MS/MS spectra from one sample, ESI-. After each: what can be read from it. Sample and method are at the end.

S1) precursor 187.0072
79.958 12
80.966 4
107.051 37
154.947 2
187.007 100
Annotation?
Likely p-Cresol sulfate, Cc1ccc(OS(=O)(=O)O)cc1 (C7H8O4S, [M-H]-). Likely class: Organic sulfuric acids and derivatives. Estimated probability 0.74.
Peak formulas, by exact mass: 187.007 C7H7O4S- precursor; 107.051 C7H7O- (piece *Oc1ccc(C)cc1); 80.966 HO3S-
Ranked candidates for C7H8O4S [M-H]-: p-Cresol sulfate, Cc1ccc(OS(=O)(=O)O)cc1, p=74%; o-cresol sulfate, Cc1ccccc1OS(=O)(=O)O, p=5%; something else, p=21%

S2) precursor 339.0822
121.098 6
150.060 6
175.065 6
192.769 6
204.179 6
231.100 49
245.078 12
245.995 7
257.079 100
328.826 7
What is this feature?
Candidate ion formulas, none certain: C15H19N2O3S2-, score 0.13. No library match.

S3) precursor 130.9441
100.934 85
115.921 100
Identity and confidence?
Reads as inorganic or metal-containing ion. Estimated probability 0.80.

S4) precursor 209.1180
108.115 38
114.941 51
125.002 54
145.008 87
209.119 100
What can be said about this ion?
Ion formula C12H17O3-; adduct and structure open.

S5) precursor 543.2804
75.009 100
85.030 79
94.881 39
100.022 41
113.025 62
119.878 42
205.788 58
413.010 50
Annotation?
Best ion formula, uncertain: C27H43O11-. Estimated probability 0.84.
Peak formulas, by exact mass: 113.025 C5H5O3-; 85.030 C4H5O2-; 75.009 C2H3O3-

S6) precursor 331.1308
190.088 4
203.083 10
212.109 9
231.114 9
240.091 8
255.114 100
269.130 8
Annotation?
Best ion formula, uncertain: C17H19N2O5-. Estimated probability 0.66.
Peak formulas, by exact mass: 269.130 C16H17N2O2-; 255.114 C15H15N2O2-; 231.114 C13H15N2O2-; 212.109 C14H14NO-; 203.083 C11H11N2O2-; 190.088 C11H12NO2-

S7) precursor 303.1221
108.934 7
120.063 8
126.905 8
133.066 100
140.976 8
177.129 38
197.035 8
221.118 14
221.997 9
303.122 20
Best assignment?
Candidate ion formulas, none certain: C11H20N4O4P-, score 0.31; C17H19O5-, score 0.26. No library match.

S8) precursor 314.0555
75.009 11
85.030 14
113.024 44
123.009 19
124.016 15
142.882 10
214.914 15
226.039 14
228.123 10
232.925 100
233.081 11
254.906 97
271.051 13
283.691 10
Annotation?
Precursor loses HNCO to 271.051. No confident formula. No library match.

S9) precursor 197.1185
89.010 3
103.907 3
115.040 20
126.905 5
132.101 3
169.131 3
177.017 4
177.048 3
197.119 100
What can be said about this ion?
Best ion formula, uncertain: C11H17O3-.

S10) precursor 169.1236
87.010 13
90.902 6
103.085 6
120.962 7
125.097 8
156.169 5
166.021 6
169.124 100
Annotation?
Ion C10H17O2-, likely [M-H]- of C10H18O2; structure open.

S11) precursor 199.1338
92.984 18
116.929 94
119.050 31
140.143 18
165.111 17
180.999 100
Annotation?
Best ion formula, uncertain: C11H19O3-. Some main peaks are unassigned, so the spectrum may be mixed.

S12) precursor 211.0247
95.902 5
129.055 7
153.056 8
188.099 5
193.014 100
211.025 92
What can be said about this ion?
Ion C9H7O6-, likely [M-H]- of C9H8O6; structure open. Estimated probability 0.74.
Peak formulas, by exact mass: 211.025 C9H7O6- precursor; 193.014 C9H5O5-
Ranked candidates for C9H8O6 [M-H]-: 2-(hydroxymethyl)pyrano[3,2-b]pyran-3,4,7-triol, OCC1=C(O)C(O)=C2OC=C(O)C=C2O1, p=6%; 2-formyl-3,5-dihydroxy-4-hydroxymethylbenzoic acid, O=Cc1c(C(=O)O)cc(O)c(CO)c1O, p=4%; something else, p=90%

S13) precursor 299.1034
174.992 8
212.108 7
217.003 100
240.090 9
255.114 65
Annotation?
Ion formula C16H15N2O4-; adduct and structure open. Some main peaks are unassigned, so the spectrum may be mixed.

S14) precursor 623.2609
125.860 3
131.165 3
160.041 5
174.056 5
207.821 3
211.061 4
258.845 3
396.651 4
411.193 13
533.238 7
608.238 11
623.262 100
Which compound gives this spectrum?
Best ion formula, uncertain: C33H39N2O10-. Estimated probability 0.68.
Peak formulas, by exact mass: 623.262 C33H39N2O10- precursor; 608.238 C32H36N2O10-•; 411.193 C23H27N2O5-; 211.061 C10H11O5-; 174.056 C10H8NO2-; 160.041 C9H6NO2-
Ranked candidates for C33H40N2O10 [M-H]-: COC(=O)C1C2CC3c4c(c5ccc(OC)cc5n4O)CCN3CC2CC(OC(=O)c2cc(OC)c(OC)c(OC)c2)C1OC, p=42%; COC(=O)C1C2CC3c4[nH]c5cc(OC)ccc5c4CC[N+]3([O-])CC2CC(OC(=O)c2cc(OC)c(OC)c(OC)c2)C1OC, p=6%; something else, p=52%

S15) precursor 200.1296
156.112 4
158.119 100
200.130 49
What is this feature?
Ion C10H18NO3-, likely [M-H]- of C10H19NO3; structure open. Likely class: Carboxylic acids and derivatives. Estimated probability 0.81.
Peak formulas, by exact mass: 200.130 C10H18NO3- precursor; 158.119 C8H16NO2-
Ranked candidates for C10H19NO3 [M-H]-: N-Acetylaminooctanoic acid, CCCCCCC(NC(C)=O)C(=O)O, p=27%; 2-acetamido-6-methylheptanoic acid, CC(=O)NC(CCCC(C)C)C(=O)O, p=8%; something else, p=65%

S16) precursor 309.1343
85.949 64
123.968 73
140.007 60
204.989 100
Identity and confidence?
Ion formula C16H21O6-; adduct and structure open. Some main peaks are unassigned, so the spectrum may be mixed.

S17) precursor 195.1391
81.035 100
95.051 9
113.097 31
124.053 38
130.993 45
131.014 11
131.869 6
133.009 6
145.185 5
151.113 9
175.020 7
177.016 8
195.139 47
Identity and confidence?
Best ion formula, uncertain: C12H19O2-. This ion alone may not settle the call. Estimated probability 0.71.
Peak formulas, by exact mass: 195.139 C12H19O2- precursor; 151.113 C10H15O-; 124.053 C7H8O2-•; 113.097 C7H13O-; 95.051 C6H7O-; 81.035 C5H5O-

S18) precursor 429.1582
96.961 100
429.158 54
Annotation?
Candidate ion formulas, none certain: C20H29O8S-, score 0.62. If right, neutral C20H30O8S, [M-H]-. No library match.

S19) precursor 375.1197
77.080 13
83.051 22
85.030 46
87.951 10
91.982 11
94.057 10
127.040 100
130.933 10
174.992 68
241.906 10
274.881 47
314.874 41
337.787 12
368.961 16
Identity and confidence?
No confident formula. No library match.

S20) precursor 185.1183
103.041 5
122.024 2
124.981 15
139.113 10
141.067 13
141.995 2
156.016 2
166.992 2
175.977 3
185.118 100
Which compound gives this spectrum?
Ion formula C10H17O3-; adduct and structure open.

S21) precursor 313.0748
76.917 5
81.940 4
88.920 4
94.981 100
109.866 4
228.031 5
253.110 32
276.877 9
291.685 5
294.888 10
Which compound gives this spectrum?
Best ion formula, uncertain: C14H17O6S-. Estimated probability 0.68.
Peak formulas, by exact mass: 94.981 CH3O3S-

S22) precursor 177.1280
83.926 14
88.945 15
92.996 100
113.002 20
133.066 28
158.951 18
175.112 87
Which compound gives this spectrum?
Ion C12H17O-, likely [M-H]- of C12H18O; structure open. Some main peaks are unassigned, so the spectrum may be mixed.

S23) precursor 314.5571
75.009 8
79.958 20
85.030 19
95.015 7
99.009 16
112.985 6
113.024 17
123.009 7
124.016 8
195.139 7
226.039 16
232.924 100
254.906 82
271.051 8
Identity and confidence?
No confident formula. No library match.

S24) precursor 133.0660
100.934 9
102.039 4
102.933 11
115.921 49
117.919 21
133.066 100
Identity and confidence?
Best ion formula, uncertain: C9H9O-.

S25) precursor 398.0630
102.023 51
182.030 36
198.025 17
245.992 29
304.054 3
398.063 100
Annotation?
Ion C16H14F2N3O5S-, likely [M-H]- of C16H15F2N3O5S; structure open. Estimated probability 0.71.
Peak formulas, by exact mass: 398.063 C16H14F2N3O5S- precursor; 245.992 C8H4F2N2O3S-•; 198.025 C5H9FNO4S-; 182.030 C5H9FNO3S-
Ranked candidates for C16H15F2N3O5S [M-H]-: COc1ccnc(CS(=O)(=O)c2nc3ccc(OC(F)F)cc3[nH]2)c1OC, p=49%; something else, p=51%

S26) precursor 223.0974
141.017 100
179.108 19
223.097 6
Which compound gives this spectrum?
Ion C12H15O4-, likely [M-H]- of C12H16O4; structure open. Some main peaks are unassigned, so the spectrum may be mixed.

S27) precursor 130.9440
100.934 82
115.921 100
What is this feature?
Reads as inorganic or metal-containing ion. Estimated probability 0.80.

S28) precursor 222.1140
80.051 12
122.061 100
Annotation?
Best ion formula, uncertain: C12H16NO3-. Estimated probability 0.74.
Peak formulas, by exact mass: 122.061 C7H8NO-; 80.051 C5H6N-

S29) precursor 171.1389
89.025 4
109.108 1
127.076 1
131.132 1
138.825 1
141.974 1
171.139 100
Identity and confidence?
Best ion formula, uncertain: C10H19O2-.
